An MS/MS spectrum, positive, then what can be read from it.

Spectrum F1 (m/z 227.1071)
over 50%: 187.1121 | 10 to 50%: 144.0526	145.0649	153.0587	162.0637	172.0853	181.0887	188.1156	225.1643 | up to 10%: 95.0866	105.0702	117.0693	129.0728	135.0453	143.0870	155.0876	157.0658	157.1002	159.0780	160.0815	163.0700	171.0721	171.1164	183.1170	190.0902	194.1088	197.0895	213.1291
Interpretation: Ion formula probably C15H15O2+. This spectrum alone may not be enough to confirm it. Some main peaks are unassigned, so the spectrum may be mixed. Retention 6.8 min.

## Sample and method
Organism: Mus musculus
MS platform: maXis
Preparation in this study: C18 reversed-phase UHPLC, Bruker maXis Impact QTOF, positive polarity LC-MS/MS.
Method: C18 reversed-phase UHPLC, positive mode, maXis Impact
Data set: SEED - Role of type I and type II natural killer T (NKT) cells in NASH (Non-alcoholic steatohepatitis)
